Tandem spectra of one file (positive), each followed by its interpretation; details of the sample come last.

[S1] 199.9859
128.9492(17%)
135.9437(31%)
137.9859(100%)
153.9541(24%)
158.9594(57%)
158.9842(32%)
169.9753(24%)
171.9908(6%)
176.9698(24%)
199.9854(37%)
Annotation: Likely inorganic or metal-containing ion. Confidence 0.80. It comes off at 8.7 min.

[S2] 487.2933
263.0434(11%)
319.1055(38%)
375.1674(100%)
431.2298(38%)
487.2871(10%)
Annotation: Losses from the precursor: C4H8 to 431.2298. Peaks explained: 375.1674 C21H28O4P+, 319.1055 C17H20O4P+. [M+H]+ of C29H43O4P; best candidate, uncertain: CC(C)(C)c1cc2c(c(C(C)(C)C)c1)OP(=O)(O)Oc1c(cc(C(C)(C)C)cc1C(C)(C)C)C2. Likely class: Organic phosphoric acids and derivatives. Confidence 0.54. It comes off at 8.8 min.
Candidates for C29H43O4P [M+H]+, with the chance of each: CC(C)(C)c1cc2c(c(C(C)(C)C)c1)OP(=O)(O)Oc1c(cc(C(C)(C)C)cc1C(C)(C)C)C2, p=0.54; CC(C)(C)c1ccc2c(C(C)(C)C)c1Cc1c(C(C)(C)C)ccc(c1C(C)(C)C)OP(=O)(O)O2, p=0.04; COP1(=O)Oc2c(cc(C(C)(C)C)cc2C(C)(C)C)-c2cc(C(C)(C)C)cc(C(C)(C)C)c2O1, p=0.04; CC(C)(C)c1cc2c(c(C(C)(C)C)c1)Cc1c(cc(C(C)(C)C)cc1C(C)(C)C)OP(=O)(O)O2, p=0.04; not listed, p=0.34

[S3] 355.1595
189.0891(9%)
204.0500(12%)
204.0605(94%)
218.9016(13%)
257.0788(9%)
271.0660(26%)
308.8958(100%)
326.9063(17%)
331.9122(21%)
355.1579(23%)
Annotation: Peaks explained: 271.0660 C12H12N2NaO4+, 257.0788 C15H13O4+, 204.0605 C9H11NNaO3+, 189.0891 C12H13O2+. Ion formula probably C18H24N2NaO4+. It comes off at 8.8 min.

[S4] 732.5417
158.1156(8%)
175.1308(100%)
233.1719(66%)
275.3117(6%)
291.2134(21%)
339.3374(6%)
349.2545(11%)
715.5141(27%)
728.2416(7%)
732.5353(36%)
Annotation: Losses from the precursor: NH3 to 715.5141. Low-mass fragments fit 158.1156 C8H16NO2+. It comes off at 8.9 min.

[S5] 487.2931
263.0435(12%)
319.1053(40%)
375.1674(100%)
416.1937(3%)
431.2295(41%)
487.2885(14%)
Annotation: Losses from the precursor: C4H8 to 431.2295. Fragment formulas: 431.2295 C25H36O4P+, 375.1674 C21H28O4P+, 319.1053 C17H20O4P+, 263.0435 C13H12O4P+. [M+H]+ of C29H43O4P; best candidate, uncertain: CC(C)(C)c1cc2c(c(C(C)(C)C)c1)OP(=O)(O)Oc1c(cc(C(C)(C)C)cc1C(C)(C)C)C2. Likely class: Organic phosphoric acids and derivatives. Confidence 0.54. It comes off at 8.9 min.
Candidates for C29H43O4P [M+H]+, with the chance of each: CC(C)(C)c1cc2c(c(C(C)(C)C)c1)OP(=O)(O)Oc1c(cc(C(C)(C)C)cc1C(C)(C)C)C2, p=0.54; CC(C)(C)c1ccc2c(C(C)(C)C)c1Cc1c(C(C)(C)C)ccc(c1C(C)(C)C)OP(=O)(O)O2, p=0.04; COP1(=O)Oc2c(cc(C(C)(C)C)cc2C(C)(C)C)-c2cc(C(C)(C)C)cc(C(C)(C)C)c2O1, p=0.04; CC(C)(C)c1cc2c(c(C(C)(C)C)c1)Cc1c(cc(C(C)(C)C)cc1C(C)(C)C)OP(=O)(O)O2, p=0.04; not listed, p=0.34

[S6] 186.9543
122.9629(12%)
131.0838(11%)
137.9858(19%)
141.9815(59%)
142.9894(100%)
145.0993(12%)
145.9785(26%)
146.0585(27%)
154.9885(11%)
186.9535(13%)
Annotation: Likely inorganic or metal-containing ion. Confidence 0.80. It comes off at 8.9 min.

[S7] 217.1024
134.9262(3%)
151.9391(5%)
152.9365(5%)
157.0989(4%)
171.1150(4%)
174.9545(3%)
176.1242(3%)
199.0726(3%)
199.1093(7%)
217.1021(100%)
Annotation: Low-mass fragments fit 171.1150 C13H15+, 157.0989 C12H13+. It comes off at 9.0 min.

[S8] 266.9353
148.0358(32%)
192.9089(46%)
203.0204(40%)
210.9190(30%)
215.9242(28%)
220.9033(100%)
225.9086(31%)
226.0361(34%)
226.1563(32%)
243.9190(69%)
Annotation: Unassigned. It comes off at 9.0 min.

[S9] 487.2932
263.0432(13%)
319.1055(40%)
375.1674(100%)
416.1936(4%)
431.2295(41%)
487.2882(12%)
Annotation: Losses from the precursor: C4H8 to 431.2295. Peaks explained: 431.2295 C25H36O4P+, 375.1674 C21H28O4P+. [M+H]+ of C29H43O4P; best candidate, uncertain: CC(C)(C)c1cc2c(c(C(C)(C)C)c1)OP(=O)(O)Oc1c(cc(C(C)(C)C)cc1C(C)(C)C)C2. Likely class: Organic phosphoric acids and derivatives. Confidence 0.54. It comes off at 9.0 min.
Candidates for C29H43O4P [M+H]+, with the chance of each: CC(C)(C)c1cc2c(c(C(C)(C)C)c1)OP(=O)(O)Oc1c(cc(C(C)(C)C)cc1C(C)(C)C)C2, p=0.54; CC(C)(C)c1ccc2c(C(C)(C)C)c1Cc1c(C(C)(C)C)ccc(c1C(C)(C)C)OP(=O)(O)O2, p=0.04; COP1(=O)Oc2c(cc(C(C)(C)C)cc2C(C)(C)C)-c2cc(C(C)(C)C)cc(C(C)(C)C)c2O1, p=0.04; CC(C)(C)c1cc2c(c(C(C)(C)C)c1)Cc1c(cc(C(C)(C)C)cc1C(C)(C)C)OP(=O)(O)O2, p=0.04; not listed, p=0.34

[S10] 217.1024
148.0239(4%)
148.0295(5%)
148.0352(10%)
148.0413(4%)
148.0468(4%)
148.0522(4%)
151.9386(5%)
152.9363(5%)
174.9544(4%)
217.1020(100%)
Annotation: Unassigned. It comes off at 9.2 min.

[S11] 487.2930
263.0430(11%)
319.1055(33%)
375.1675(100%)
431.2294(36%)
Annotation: Losses from the precursor: C4H8 to 431.2294. Fragments: 431.2294 C25H36O4P+, 375.1675 C21H28O4P+, 319.1055 C17H20O4P+, 263.0430 C13H12O4P+. [M+H]+ of C29H43O4P; best candidate, uncertain: CC(C)(C)c1cc2c(c(C(C)(C)C)c1)OP(=O)(O)Oc1c(cc(C(C)(C)C)cc1C(C)(C)C)C2. Likely class: Organic phosphoric acids and derivatives. Confidence 0.54. It comes off at 9.2 min.
Candidates for C29H43O4P [M+H]+, with the chance of each: CC(C)(C)c1cc2c(c(C(C)(C)C)c1)OP(=O)(O)Oc1c(cc(C(C)(C)C)cc1C(C)(C)C)C2, p=0.54; CC(C)(C)c1ccc2c(C(C)(C)C)c1Cc1c(C(C)(C)C)ccc(c1C(C)(C)C)OP(=O)(O)O2, p=0.04; COP1(=O)Oc2c(cc(C(C)(C)C)cc2C(C)(C)C)-c2cc(C(C)(C)C)cc(C(C)(C)C)c2O1, p=0.04; CC(C)(C)c1cc2c(c(C(C)(C)C)c1)Cc1c(cc(C(C)(C)C)cc1C(C)(C)C)OP(=O)(O)O2, p=0.04; not listed, p=0.34

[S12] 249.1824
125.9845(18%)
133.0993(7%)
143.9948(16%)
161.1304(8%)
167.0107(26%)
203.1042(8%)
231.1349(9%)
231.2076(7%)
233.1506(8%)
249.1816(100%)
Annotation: Peaks explained: 233.1506 C15H21O2+, 161.1304 C12H17+. Ion formula probably C16H25O2+. It comes off at 9.2 min.

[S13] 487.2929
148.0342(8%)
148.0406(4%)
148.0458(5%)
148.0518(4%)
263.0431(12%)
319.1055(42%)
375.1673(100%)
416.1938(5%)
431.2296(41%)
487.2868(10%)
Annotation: Losses from the precursor: C4H8 to 431.2296. Main product ions: 431.2296 C25H36O4P+, 375.1673 C21H28O4P+, 319.1055 C17H20O4P+. [M+H]+ of C29H43O4P; best candidate, uncertain: CC(C)(C)c1cc2c(c(C(C)(C)C)c1)OP(=O)(O)Oc1c(cc(C(C)(C)C)cc1C(C)(C)C)C2. Likely class: Organic phosphoric acids and derivatives. Confidence 0.52. It comes off at 9.3 min.
Candidates for C29H43O4P [M+H]+, with the chance of each: CC(C)(C)c1cc2c(c(C(C)(C)C)c1)OP(=O)(O)Oc1c(cc(C(C)(C)C)cc1C(C)(C)C)C2, p=0.52; CC(C)(C)c1ccc2c(C(C)(C)C)c1Cc1c(C(C)(C)C)ccc(c1C(C)(C)C)OP(=O)(O)O2, p=0.04; COP1(=O)Oc2c(cc(C(C)(C)C)cc2C(C)(C)C)-c2cc(C(C)(C)C)cc(C(C)(C)C)c2O1, p=0.04; CC(C)(C)c1cc2c(c(C(C)(C)C)c1)Cc1c(cc(C(C)(C)C)cc1C(C)(C)C)OP(=O)(O)O2, p=0.04; not listed, p=0.36

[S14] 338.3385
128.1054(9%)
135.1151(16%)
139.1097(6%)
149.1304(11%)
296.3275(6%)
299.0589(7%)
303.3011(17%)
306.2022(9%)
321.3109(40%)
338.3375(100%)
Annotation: Losses from the precursor: NH3 to 321.3109, H2O + NH3 to 303.3011, C2H2O to 296.3275. Fragments: 321.3109 C22H41O+, 303.3011 C22H39+, 149.1304 C11H17+, 135.1151 C10H15+. Ion C22H44NO+, likely [M+H]+ of C22H43NO; structure open. Confidence 0.79. It comes off at 9.5 min.

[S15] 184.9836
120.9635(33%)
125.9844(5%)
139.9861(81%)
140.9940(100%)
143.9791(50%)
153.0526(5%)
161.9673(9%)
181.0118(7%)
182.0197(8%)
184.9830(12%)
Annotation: Losses from the precursor: CO2 to 140.9940. It comes off at 9.5 min.

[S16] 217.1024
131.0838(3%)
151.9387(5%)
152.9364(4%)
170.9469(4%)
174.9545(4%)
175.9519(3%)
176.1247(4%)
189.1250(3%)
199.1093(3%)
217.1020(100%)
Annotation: Low-mass fragments fit 131.0838 C10H11+. It comes off at 9.5 min.

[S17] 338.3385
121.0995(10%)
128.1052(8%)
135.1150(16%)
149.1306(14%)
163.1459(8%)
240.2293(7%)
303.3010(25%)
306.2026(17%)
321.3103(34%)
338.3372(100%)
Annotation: Losses from the precursor: NH3 to 321.3103, H2O + NH3 to 303.3010. The ion is C22H44NO+. Likely class: Fatty Acyls. Confidence 1.00. It comes off at 9.6 min.

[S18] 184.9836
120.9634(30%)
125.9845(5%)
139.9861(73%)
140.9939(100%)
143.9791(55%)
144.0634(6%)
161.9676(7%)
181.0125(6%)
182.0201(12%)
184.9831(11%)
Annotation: Losses from the precursor: CO2 to 140.9939. It comes off at 9.6 min.

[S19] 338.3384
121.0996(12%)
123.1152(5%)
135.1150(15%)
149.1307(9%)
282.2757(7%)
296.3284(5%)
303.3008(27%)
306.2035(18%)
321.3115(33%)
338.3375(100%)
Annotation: Losses from the precursor: NH3 to 321.3115, H2O + NH3 to 303.3008, C2H2O to 296.3284, C4H8 to 282.2757. Main product ions: 321.3115 C22H41O+, 303.3008 C22H39+. Probably FA 22:1 amide, C22H43NO, as [M+H]+. Confidence 0.75. It comes off at 9.7 min.

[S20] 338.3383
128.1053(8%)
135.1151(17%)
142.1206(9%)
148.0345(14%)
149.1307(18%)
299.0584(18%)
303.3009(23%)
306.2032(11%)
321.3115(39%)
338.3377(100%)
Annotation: Losses from the precursor: NH3 to 321.3115, H2O + NH3 to 303.3009. Assigned ions: 321.3115 C22H41O+, 303.3009 C22H39+. Ion C22H44NO+, likely [M+H]+ of C22H43NO; structure open. Confidence 0.90. It comes off at 9.9 min.

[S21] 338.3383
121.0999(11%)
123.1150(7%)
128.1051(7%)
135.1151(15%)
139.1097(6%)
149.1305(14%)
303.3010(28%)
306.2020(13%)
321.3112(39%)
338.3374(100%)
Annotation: Losses from the precursor: NH3 to 321.3112, H2O + NH3 to 303.3010. Fragment formulas: 321.3112 C22H41O+, 303.3010 C22H39+, 135.1151 C10H15+. Probably FA 22:1 amide, C22H43NO, as [M+H]+. Confidence 0.75. It comes off at 10.0 min.

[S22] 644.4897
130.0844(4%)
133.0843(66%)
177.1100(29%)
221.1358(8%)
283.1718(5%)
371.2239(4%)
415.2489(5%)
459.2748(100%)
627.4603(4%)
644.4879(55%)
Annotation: Fragments: 459.2748 C20H43O11+, 415.2489 C18H39O10+, 283.1718 C12H27O7+, 221.1358 C10H21O5+, 177.1100 C8H17O4+, 133.0843 C6H13O3+. [M+NH4]+ of C32H66O11; a weak lead is CCCCCCCCCCCCOCCOCCOCCOCCOCCOCCOCCOCCOCCOCCO or something close to it. Likely class: Organooxygen compounds. Confidence 0.50. It comes off at 10.2 min.
Candidates for C32H66O11 [M+NH4]+, with the chance of each: CCCCCCCCCCCCOCCOCCOCCOCCOCCOCCOCCOCCOCCOCCO, p=0.50; not listed, p=0.50

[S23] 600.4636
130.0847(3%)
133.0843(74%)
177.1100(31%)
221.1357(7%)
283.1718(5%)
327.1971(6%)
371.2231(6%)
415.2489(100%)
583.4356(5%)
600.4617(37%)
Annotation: Fragments: 415.2489 C18H39O10+, 371.2231 C16H35O9+, 327.1971 C14H31O8+, 221.1357 C10H21O5+, 177.1100 C8H17O4+, 133.0843 C6H13O3+. [M+NH4]+ of C30H62O10; a weak lead is Polidocanol, CCCCCCCCCCCCOCCOCCOCCOCCOCCOCCOCCOCCOCCO or something close to it. Likely class: Organooxygen compounds. Confidence 0.70. It comes off at 10.2 min.
Candidates for C30H62O10 [M+NH4]+, with the chance of each: Polidocanol, CCCCCCCCCCCCOCCOCCOCCOCCOCCOCCOCCOCCOCCO, p=0.70; not listed, p=0.30

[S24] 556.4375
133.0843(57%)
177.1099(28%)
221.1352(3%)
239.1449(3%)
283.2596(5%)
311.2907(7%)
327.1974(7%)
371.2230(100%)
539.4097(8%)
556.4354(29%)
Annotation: [M+NH4]+ of C28H58O9; a weak lead is Octaethylene glycol monododecyl ether, CCCCCCCCCCCCOCCOCCOCCOCCOCCOCCOCCOCCO or something close to it. Likely class: Organooxygen compounds. Confidence 0.69. It comes off at 10.3 min.
Candidates for C28H58O9 [M+NH4]+, with the chance of each: Octaethylene glycol monododecyl ether, CCCCCCCCCCCCOCCOCCOCCOCCOCCOCCOCCOCCO, p=0.69; not listed, p=0.31

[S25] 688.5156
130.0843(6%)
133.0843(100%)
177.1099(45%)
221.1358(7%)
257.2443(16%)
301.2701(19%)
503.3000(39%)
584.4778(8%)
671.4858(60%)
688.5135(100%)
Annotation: Low-mass fragments fit 133.0843 C6H13O3+, 130.0843 C6H12NO2+. Often a marker: 133.0843 (polyethylene glycol unit); isomers are possible. It comes off at 10.3 min.

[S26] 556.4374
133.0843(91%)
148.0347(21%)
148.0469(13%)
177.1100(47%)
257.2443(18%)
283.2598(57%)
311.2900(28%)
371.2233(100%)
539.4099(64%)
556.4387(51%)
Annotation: Losses from the precursor: NH3 to 539.4099. Low-mass fragments fit 133.0843 C6H13O3+. Often a marker: 133.0843 (polyethylene glycol unit); isomers are possible. It comes off at 10.4 min.

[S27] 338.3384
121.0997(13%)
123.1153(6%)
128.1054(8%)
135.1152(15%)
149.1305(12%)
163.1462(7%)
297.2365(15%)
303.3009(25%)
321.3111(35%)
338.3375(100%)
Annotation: Losses from the precursor: NH3 to 321.3111, H2O + NH3 to 303.3009. Peaks explained: 321.3111 C22H41O+, 303.3009 C22H39+, 149.1305 C11H17+, 135.1152 C10H15+, 128.1054 C7H14NO+, 121.0997 C9H13+. Probably FA 22:1 amide, C22H43NO, as [M+H]+. Confidence 0.78. It comes off at 10.5 min.

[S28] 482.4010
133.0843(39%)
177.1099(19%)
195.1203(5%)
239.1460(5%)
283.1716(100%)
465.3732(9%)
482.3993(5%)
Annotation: Main product ions: 465.3732 C25H53O7+, 283.1716 C12H27O7+, 195.1203 C8H19O5+. Ion C25H56NO7+, likely [M+NH4]+ of C25H52O7; structure open. Likely class: Organooxygen compounds. Confidence 0.89. It comes off at 10.7 min.
Candidates for C25H52O7 [M+NH4]+, with the chance of each: CCCCCCCCCCCCCOCCOCCOCCOCCOCCOCCO, p=0.24; CCCCCCCCCCCC(C)OCCOCCOCCOCCOCCOCCO (in silico), p=0.08; not listed, p=0.68

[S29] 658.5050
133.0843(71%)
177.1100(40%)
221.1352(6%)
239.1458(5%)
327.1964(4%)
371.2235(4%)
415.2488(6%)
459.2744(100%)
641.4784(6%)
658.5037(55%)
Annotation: Peaks explained: 459.2744 C20H43O11+, 177.1100 C8H17O4+, 133.0843 C6H13O3+. Ion formula probably C33H72NO11+. Confidence 0.71. It comes off at 10.7 min.
Candidates for C33H68O11 [M+NH4]+, with the chance of each: CCCCCCCCCCCC(C)OCCOCCOCCOCCOCCOCCOCCOCCOCCOCCO, p=0.28; C13-Alcohol-10-ethoxylate, CCCCCCCCCCCCCOCCOCCOCCOCCOCCOCCOCCOCCOCCOCCO, p=0.10; not listed, p=0.62

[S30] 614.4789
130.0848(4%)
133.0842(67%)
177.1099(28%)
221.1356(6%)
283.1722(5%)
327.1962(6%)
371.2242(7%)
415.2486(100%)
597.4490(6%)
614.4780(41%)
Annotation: Assigned ions: 415.2486 C18H39O10+, 177.1099 C8H17O4+, 133.0842 C6H13O3+. Ion C31H68NO10+, likely [M+NH4]+ of C31H64O10; structure open. Confidence 0.83. It comes off at 10.7 min.
Candidates for C31H64O10 [M+NH4]+, with the chance of each: CCCCCCCCCCCCCOCCOCCOCCOCCOCCOCCOCCOCCOCCO, p=0.05; CCCCCCCC(CCCCC)OCCOCCOCCOCCOCCOCCOCCOCCOCCO, p=0.05; CCCCCCCCCCCC(C)OCCOCCOCCOCCOCCOCCOCCOCCOCCO (in silico), p=0.03; not listed, p=0.87

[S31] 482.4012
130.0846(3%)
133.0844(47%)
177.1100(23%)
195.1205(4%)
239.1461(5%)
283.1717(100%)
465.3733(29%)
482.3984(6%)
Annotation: Losses from the precursor: NH3 to 465.3733. Fragments: 465.3733 C25H53O7+, 283.1717 C12H27O7+. Ion C25H56NO7+, likely [M+NH4]+ of C25H52O7; structure open. Likely class: Organooxygen compounds. Confidence 0.87. It comes off at 10.8 min.
Candidates for C25H52O7 [M+NH4]+, with the chance of each: CCCCCCCCCCCCCOCCOCCOCCOCCOCCOCCO, p=0.24; CCCCCCCCCCCC(C)OCCOCCOCCOCCOCCOCCO (in silico), p=0.08; not listed, p=0.68

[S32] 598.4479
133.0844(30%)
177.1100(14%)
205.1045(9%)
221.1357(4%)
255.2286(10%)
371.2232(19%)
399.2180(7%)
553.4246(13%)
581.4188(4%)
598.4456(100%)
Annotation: Ion formula probably C30H64NO10+. This scan alone may not settle the call. Confidence 0.58. It comes off at 10.8 min.
Candidates for C30H60O10 [M+NH4]+, with the chance of each: CCCCCCCCCCCCCC(=O)OCCOCCOCCOCCOCCOCCOCCOCCO, p=0.39; not listed, p=0.61

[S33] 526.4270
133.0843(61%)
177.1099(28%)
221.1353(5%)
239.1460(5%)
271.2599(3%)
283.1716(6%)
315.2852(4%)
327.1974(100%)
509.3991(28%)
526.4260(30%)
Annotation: Losses from the precursor: NH3 to 509.3991. Fragments: 509.3991 C27H57O8+, 327.1974 C14H31O8+. Ion C27H60NO8+, likely [M+NH4]+ of C27H56O8; structure open. Likely class: Organooxygen compounds. Confidence 0.90. It comes off at 10.8 min.

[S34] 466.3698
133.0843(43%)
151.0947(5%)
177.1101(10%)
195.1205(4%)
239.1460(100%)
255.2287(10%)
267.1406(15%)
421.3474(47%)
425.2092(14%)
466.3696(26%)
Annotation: Losses from the precursor: CH3NO to 421.3474. Main product ions: 421.3474 C23H49O6+, 239.1460 C10H23O6+. Ion C24H52NO7+, likely [M+NH4]+ of C24H48O7; structure open. Confidence 0.71. It comes off at 10.8 min.

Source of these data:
Acquired on: Orbitrap Fusion
This injection: method: positive mode MS2, Orbitrap Fusion; run type: blank
Project: DOM Interlab-LCMS 2021 - lab20
